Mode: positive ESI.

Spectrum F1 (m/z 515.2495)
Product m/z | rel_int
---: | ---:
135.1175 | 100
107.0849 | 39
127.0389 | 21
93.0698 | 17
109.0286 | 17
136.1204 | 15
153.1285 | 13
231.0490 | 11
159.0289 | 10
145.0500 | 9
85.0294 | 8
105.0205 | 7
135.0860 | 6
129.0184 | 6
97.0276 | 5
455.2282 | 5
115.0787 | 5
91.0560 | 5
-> By mass alone: 159.0289 C6H7O5+, 135.1175 C10H15+, 129.0184 C5H5O4+, 127.0389 C6H7O3+, 109.0286 C6H5O2+, 107.0849 C8H11+, 93.0698 C7H9+. Elutes at 302 s.

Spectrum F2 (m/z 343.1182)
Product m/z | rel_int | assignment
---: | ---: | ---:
343.1183 | 100 | C19H19O6+ precursor
327.0871 | 74 | C18H15O6+
328.0926 | 61 | C18H16O6+•
211.0612 | 35 | 
299.0891 | 21 | 
196.0371 | 11 | C9H8O5+•
298.0845 | 9 | C17H14O5+•
300.0962 | 8 | 
282.0912 | 8 | 
329.0961 | 8 | 
150.0302 | 6 | 
313.0663 | 6 | 
299.0558 | 5 | C16H11O6+
315.0838 | 5 | 
270.0903 | 4 | 
285.0790 | 4 | 
167.0340 | 4 | C8H7O4+
271.0644 | 4 | 
-> [M+H]+ of C19H18O6; probably COc1cc(OC)c2c(=O)cc(-c3ccc(OC)c(OC)c3)oc2c1 or a near isomer. Likely class: Flavonoids. A better scan would help confirm this. Elutes at 327 s.
Ranked candidates for C19H18O6 [M+H]+: COc1cc(OC)c2c(=O)cc(-c3ccc(OC)c(OC)c3)oc2c1: 40% | other: 60%

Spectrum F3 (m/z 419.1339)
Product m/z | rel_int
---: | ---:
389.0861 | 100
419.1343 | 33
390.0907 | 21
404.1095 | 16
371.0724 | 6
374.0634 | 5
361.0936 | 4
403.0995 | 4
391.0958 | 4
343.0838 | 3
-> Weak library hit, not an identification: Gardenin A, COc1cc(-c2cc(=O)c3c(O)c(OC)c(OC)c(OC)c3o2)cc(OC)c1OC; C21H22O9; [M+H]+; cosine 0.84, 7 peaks. Elutes at 328 s.

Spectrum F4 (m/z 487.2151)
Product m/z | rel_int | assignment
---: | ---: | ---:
487.2153 | 100 | C21H36NaO11+ precursor
443.2255 | 91 | C20H36NaO9+
401.2153 | 31 | C18H34NaO8+
444.2289 | 25 | 
402.2192 | 8 | 
239.1604 | 7 | 
315.1501 | 5 | 
445.2323 | 4 | 
333.1603 | 3 | 
297.0536 | 3 | 
267.1586 | 3 | 
383.2058 | 3 | 
-> C21H36NaO11+; most likely C21H36O11 as [M+Na]+. No structure assigned. This ion alone may not settle the call. Elutes at 334 s.

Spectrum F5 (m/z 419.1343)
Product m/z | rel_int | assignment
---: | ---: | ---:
389.0868 | 100 | C19H17O9+
419.1342 | 32 | C21H23O9+ precursor
361.0927 | 25 | C18H17O8+
390.0907 | 24 | 
404.1099 | 19 | C20H20O9+•
371.0735 | 10 | 
343.0780 | 6 | 
370.0421 | 6 | 
346.0674 | 5 | 
405.1158 | 5 | 
362.0958 | 4 | 
328.0578 | 4 | 
386.1018 | 3 | 
374.0638 | 3 | 
-> C21H23O9+; most likely C21H22O9 as [M+H]+. No structure assigned. A better scan would help confirm this. Elutes at 363 s.

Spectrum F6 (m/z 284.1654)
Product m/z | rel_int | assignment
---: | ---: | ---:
181.0882 | 100 | C13H11N+•
196.1125 | 47 | C14H14N+
182.0940 | 20 | 
168.0808 | 10 | C12H10N+
197.1127 | 7 | 
180.0794 | 6 | 
195.1030 | 4 | 
224.1052 | 4 | 
184.1132 | 3 | 
183.0995 | 3 | 
-> C18H22NO2+; most likely C18H21NO2 as [M+H]+. No structure assigned. Elutes at 371 s.

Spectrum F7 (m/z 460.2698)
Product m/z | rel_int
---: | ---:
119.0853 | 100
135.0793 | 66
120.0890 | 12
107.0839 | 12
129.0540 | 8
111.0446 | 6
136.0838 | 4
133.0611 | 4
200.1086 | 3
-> By mass alone: 119.0853 C9H11+, 111.0446 C6H7O2+. Elutes at 381 s.

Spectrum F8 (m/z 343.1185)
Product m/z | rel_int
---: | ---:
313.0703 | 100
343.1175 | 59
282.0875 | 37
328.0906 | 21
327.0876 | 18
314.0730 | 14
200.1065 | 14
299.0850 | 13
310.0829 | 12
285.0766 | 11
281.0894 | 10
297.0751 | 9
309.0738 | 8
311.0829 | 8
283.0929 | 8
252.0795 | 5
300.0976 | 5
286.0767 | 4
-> Formula candidates: C19H19O6+, score 0.74. Top candidate: [M+H]+ of C19H18O6. If C19H19O6+: fragment formulas: 327.0876 C18H15O6+, 313.0703 C17H13O6+, 297.0751 C17H13O5+, 285.0766 C16H13O5+. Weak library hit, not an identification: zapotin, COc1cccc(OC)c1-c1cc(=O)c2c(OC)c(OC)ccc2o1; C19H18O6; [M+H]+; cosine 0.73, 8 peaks. Elutes at 382 s.

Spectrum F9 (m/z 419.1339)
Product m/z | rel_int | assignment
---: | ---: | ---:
389.0867 | 100 | C19H17O9+
419.1340 | 52 | C21H23O9+ precursor
390.0901 | 23 | 
371.0767 | 20 | C19H15O8+
404.1099 | 13 | C20H20O9+•
361.0916 | 13 | C18H17O8+
403.1025 | 6 | C20H19O9+
346.0678 | 5 | 
372.0796 | 5 | 
374.0634 | 5 | 
386.0996 | 4 | 
343.0811 | 4 | 
391.0925 | 4 | 
-> [M+H]+ of C21H22O9; a weak lead is 7-Hydroxy-3,3',4',5,6,8-hexamethoxyflavone, COc1ccc(-c2oc3c(OC)c(O)c(OC)c(OC)c3c(=O)c2OC)cc1OC or something close to it. Likely class: Flavonoids. Elutes at 390 s.
Ranked candidates for C21H22O9 [M+H]+: COc1ccc(-c2oc3c(OC)c(OC)c(OC)c(O)c3c(=O)c2OC)cc1OC: 30% | Natsudaidain, COc1ccc(-c2oc3c(OC)c(OC)c(OC)c(OC)c3c(=O)c2O)cc1OC: 7% | 7-Hydroxy-3,3',4',5,6,8-hexamethoxyflavone, COc1ccc(-c2oc3c(OC)c(O)c(OC)c(OC)c3c(=O)c2OC)cc1OC: 5% | Gardenin A, COc1cc(-c2cc(=O)c3c(O)c(OC)c(OC)c(OC)c3o2)cc(OC)c1OC: 3% | other: 55%

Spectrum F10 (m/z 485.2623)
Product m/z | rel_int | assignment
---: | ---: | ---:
148.9971 | 100 | C2H7NaO4P+
337.2728 | 76 | C21H37O3+
485.2661 | 44 | C23H43NaO7P+ precursor
338.2775 | 23 | 
167.0074 | 8 | C2H9NaO5P+
223.0334 | 6 | C5H13NaO6P+
133.1004 | 5 | C10H13+
359.2537 | 5 | 
339.2770 | 4 | 
123.1176 | 4 | C9H15+
109.1028 | 4 | 
135.1173 | 4 | 
430.2362 | 4 | 
175.1483 | 3 | 
95.0864 | 3 | 
-> [M+Na]+ of C23H43O7P; a weak lead is CCCCCC=CCC=CCCCCCCCC(=O)OCC(O)COP(=O)(O)OCC or something close to it. Likely class: Glycerophospholipids. Elutes at 448 s.
Ranked candidates for C23H43O7P [M+Na]+: CCCCCC=CCC=CCCCCCCCC(=O)OCC(O)COP(=O)(O)OCC: 35% | CCCCCC=CCC=CCCCCCCCC(=O)OCC(O)COP(=O)(OC)OC (in silico): 7% | other: 58%

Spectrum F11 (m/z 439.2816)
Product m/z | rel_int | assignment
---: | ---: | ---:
313.2742 | 100 | C19H37O3+
155.0102 | 43 | C3H8O5P+
183.0421 | 34 | C5H12O5P+
314.2781 | 25 | 
98.9850 | 21 | H4O4P+
127.0149 | 20 | C2H8O4P+
201.0507 | 11 | 
109.1001 | 6 | 
95.0874 | 4 | 
123.1169 | 3 | 
121.1013 | 3 | 
217.1936 | 3 | 
135.1170 | 3 | 
-> [M+H]+ of C21H43O7P; a weak lead is CCCCCCCCCCCCCCCC(=O)OCC(O)COP(=O)(O)OCC or something close to it. Likely class: Glycerophospholipids. Elutes at 474 s.
Ranked candidates for C21H43O7P [M+H]+: CCCCCCCCCCCCCCCC(=O)OCC(O)COP(=O)(O)OCC: 68% | CCCCCCCCCCCCCCCC(=O)OCC(O)COP(=O)(OC)OC: 7% | other: 25%

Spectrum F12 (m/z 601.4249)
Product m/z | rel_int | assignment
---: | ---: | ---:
221.1532 | 100 | C14H21O2+
165.0915 | 65 | C10H13O2+
203.1427 | 27 | C14H19O+
340.2399 | 25 | C23H32O2+•
440.2923 | 23 | C28H40O4+•
222.1577 | 18 | 
181.1236 | 16 | 
145.1013 | 15 | C11H13+
133.1009 | 14 | C10H13+
159.1169 | 13 | C12H15+
299.2009 | 13 | C20H27O2+
147.0808 | 12 | C10H11O+
601.4252 | 12 | C40H57O4+ precursor
157.1002 | 12 | C12H13+
121.1015 | 12 | C9H13+
352.2413 | 12 | 
247.1685 | 11 | C16H23O2+
163.1113 | 11 | C11H15O+
-> Tentative composition C40H57O4+. Elutes at 549 s.

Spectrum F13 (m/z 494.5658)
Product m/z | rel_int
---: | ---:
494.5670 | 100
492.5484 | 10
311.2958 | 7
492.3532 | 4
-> Ion formula C34H72N+; adduct and structure open. Elutes at 556 s.

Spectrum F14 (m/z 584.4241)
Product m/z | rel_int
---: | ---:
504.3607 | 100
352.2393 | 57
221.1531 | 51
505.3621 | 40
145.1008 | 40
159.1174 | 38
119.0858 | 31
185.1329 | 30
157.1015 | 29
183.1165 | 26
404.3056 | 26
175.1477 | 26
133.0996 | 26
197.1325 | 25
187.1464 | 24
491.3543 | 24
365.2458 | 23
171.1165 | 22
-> By mass alone: 171.1165 C13H15+, 159.1174 C12H15+, 157.1015 C12H13+, 145.1008 C11H13+, 119.0858 C9H11+. Elutes at 565 s.

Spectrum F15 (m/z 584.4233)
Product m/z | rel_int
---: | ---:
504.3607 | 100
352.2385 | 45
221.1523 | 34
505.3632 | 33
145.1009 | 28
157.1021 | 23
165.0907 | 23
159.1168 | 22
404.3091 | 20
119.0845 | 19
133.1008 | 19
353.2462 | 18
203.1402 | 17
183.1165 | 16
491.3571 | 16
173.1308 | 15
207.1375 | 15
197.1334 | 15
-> By mass alone: 159.1168 C12H15+, 145.1009 C11H13+, 133.1008 C10H13+. Elutes at 567 s.

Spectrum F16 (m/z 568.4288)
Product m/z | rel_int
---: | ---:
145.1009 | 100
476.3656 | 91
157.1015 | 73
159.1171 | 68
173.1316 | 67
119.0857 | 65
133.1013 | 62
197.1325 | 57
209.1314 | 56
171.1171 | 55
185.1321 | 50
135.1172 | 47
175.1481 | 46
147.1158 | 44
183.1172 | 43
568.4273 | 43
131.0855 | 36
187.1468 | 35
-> By mass alone: 171.1171 C13H15+, 159.1171 C12H15+, 157.1015 C12H13+, 145.1009 C11H13+, 135.1172 C10H15+, 133.1013 C10H13+, 131.0855 C10H11+, 119.0857 C9H11+. Elutes at 581 s.

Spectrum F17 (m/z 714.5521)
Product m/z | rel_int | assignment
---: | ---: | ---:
262.2530 | 100 | C18H32N+
516.4782 | 22 | C34H62NO2+
263.2563 | 20 | 
534.4889 | 17 | C34H64NO3+
280.2633 | 14 | C18H34NO+
250.2531 | 12 | C17H32N+
517.4819 | 9 | 
535.4917 | 7 | 
696.5423 | 6 | C40H74NO8+
504.4796 | 6 | C33H62NO2+
272.2594 | 6 | C16H34NO2+
518.4913 | 5 | C34H64NO2+
233.2269 | 4 | C17H29+
245.2257 | 4 | 
697.5450 | 3 | 
-> A weak lead: HexCer 34:2;O3, C40H75NO9, [M+H]+. Elutes at 598 s.

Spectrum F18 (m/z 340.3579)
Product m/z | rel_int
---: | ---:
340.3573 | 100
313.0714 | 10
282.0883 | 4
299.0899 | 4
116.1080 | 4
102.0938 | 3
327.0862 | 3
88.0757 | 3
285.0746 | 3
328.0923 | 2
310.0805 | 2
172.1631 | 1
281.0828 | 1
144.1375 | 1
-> Tentative composition C22H46NO+. The call may need more than this one scan. Elutes at 619 s.

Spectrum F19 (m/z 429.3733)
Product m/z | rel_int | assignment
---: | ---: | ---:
165.0908 | 100 | C10H13O2+
177.0914 | 23 | C11H13O2+
205.1216 | 18 | C13H17O2+
163.1115 | 18 | C11H15O+
149.0962 | 17 | C10H13O+
191.1058 | 16 | C12H15O2+
429.3723 | 16 | C29H49O2+ precursor
219.1382 | 12 | C14H19O2+
166.0940 | 12 | 
137.0953 | 6 | C9H13O+
187.1119 | 6 | C13H15O+
135.0805 | 5 | C9H11O+
233.1525 | 5 | C15H21O2+
175.1104 | 5 | 
167.0697 | 4 | 
177.1270 | 4 | C12H17O+
201.1283 | 3 | 
-> C29H49O2+; most likely C29H48O2 as [M+H]+. No structure assigned. Likely class: Prenol lipids. Elutes at 642 s.
Ranked candidates for C29H48O2 [M+H]+: C=C(C)CCCC(C)CCCC(C)CCCC1(C)CCc2c(C)c(O)c(C)c(C)c2O1: 30% | C=C(C)C(CCC(C)CCCC(C)C)CCC1(C)CCc2c(C)c(O)c(C)c(C)c2O1: 3% | other: 67%

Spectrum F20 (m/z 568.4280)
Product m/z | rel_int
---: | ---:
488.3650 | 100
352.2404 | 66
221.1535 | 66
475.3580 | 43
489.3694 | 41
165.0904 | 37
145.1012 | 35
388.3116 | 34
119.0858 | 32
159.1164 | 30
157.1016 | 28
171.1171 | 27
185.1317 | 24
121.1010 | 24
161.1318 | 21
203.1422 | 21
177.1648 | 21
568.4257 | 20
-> By mass alone: 171.1171 C13H15+, 161.1318 C12H17+, 159.1164 C12H15+, 157.1016 C12H13+, 145.1012 C11H13+, 121.1010 C9H13+, 119.0858 C9H11+. Elutes at 660 s.

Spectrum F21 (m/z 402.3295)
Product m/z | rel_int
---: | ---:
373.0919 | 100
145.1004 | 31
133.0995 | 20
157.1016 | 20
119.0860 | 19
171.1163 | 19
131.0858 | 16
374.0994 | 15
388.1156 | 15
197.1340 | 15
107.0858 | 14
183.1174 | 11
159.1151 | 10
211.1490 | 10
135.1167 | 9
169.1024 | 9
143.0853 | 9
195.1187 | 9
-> By mass alone: 171.1163 C13H15+, 157.1016 C12H13+, 145.1004 C11H13+, 143.0853 C11H11+, 135.1167 C10H15+, 131.0858 C10H11+, 119.0860 C9H11+, 107.0858 C8H11+. Elutes at 663 s.

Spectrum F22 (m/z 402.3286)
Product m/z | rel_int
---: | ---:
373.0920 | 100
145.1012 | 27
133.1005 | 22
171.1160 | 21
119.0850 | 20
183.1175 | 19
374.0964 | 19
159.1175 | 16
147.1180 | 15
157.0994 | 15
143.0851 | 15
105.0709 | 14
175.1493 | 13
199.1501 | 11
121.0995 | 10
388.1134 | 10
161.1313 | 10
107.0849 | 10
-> By mass alone: 145.1012 C11H13+, 143.0851 C11H11+, 133.1005 C10H13+, 119.0850 C9H11+, 107.0849 C8H11+. Elutes at 667 s.

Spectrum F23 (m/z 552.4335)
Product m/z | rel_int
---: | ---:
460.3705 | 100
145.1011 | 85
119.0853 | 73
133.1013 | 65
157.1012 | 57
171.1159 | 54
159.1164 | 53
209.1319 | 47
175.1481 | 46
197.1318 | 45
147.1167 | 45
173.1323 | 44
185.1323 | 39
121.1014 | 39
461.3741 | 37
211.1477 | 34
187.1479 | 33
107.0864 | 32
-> By mass alone: 173.1323 C13H17+, 159.1164 C12H15+, 157.1012 C12H13+, 147.1167 C11H15+, 145.1011 C11H13+, 133.1013 C10H13+, 121.1014 C9H13+, 119.0853 C9H11+. Elutes at 675 s.

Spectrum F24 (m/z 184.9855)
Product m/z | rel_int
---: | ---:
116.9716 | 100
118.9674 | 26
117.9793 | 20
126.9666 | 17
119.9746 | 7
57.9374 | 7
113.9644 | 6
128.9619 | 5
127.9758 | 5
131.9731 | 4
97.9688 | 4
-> Reads as inorganic or metal-containing ion. Elutes at 793 s.

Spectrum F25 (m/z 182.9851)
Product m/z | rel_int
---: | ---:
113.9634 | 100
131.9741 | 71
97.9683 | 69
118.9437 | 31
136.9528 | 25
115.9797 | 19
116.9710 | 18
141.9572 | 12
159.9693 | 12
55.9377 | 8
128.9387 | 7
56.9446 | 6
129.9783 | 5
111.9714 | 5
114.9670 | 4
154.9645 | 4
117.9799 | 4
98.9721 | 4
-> Reads as inorganic or metal-containing ion. Elutes at 805 s.

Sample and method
Source given for the study: food metagenome
MS platform: maXis
Preparation in this study: Standard ethanol extraction; C18 reversed-phase UHPLC; Bruker maXis Impact Q-TOF, positive polarity LC-MS/MS.
Study design: Global FoodOmics survey of metabolites in many fruits and vegetables, extracted with ethanol. Each run is a different food item, with no experimental treatment groups, plus blanks and a standard mix.
This injection: material: orange; extract: ethanol; method: C18 RP-UHPLC, positive mode, maXis Impact
Title: GFOP - Food - Plate12 fruit vegetable
Keywords: Global FoodOmics, food, fruit, vegetable, GFOP, metabolome
